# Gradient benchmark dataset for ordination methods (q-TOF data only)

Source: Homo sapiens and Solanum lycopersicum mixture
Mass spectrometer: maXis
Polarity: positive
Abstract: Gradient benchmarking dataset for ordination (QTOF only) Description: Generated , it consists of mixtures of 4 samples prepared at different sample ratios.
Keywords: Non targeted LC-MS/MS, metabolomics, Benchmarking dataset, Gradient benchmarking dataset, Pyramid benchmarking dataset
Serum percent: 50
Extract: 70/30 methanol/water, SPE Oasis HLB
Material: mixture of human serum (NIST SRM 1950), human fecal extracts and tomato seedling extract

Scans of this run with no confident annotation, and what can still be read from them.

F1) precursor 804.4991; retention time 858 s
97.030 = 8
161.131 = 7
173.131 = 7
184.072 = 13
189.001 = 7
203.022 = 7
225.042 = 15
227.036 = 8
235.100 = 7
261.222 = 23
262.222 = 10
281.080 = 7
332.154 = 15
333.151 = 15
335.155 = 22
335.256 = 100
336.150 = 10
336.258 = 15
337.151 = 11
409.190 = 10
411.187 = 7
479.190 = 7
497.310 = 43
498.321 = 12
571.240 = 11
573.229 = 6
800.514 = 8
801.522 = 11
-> Formula: undetermined. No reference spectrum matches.

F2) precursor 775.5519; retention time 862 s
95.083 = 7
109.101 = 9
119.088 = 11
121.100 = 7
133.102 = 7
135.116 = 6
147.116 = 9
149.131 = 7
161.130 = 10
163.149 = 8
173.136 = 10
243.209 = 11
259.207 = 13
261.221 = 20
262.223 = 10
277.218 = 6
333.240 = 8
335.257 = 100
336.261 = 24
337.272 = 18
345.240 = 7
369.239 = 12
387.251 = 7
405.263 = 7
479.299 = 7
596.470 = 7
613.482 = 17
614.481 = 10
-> By mass alone: 147.116 C11H15+, 135.116 C10H15+, 109.101 C8H13+. Formula: undetermined. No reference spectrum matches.

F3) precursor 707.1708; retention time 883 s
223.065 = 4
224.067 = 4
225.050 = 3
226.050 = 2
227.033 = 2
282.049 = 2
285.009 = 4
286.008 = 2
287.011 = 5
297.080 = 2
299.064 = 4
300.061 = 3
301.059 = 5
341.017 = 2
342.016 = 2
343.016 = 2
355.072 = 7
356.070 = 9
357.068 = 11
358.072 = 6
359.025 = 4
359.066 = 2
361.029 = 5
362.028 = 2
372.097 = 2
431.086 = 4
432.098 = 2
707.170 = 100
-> Ranked ion formulas (unconfirmed): C34H31N2O15+ (score 0.10, explains 95%). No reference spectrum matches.

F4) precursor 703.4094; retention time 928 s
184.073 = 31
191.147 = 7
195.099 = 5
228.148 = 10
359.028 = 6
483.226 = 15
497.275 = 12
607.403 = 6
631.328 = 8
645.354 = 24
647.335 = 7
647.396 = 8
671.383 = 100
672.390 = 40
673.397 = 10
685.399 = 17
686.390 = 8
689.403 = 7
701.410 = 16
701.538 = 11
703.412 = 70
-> Precursor loses H2O to 685.399, CH2O to 673.397, CH4O to 671.383. Formula: undetermined. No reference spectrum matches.
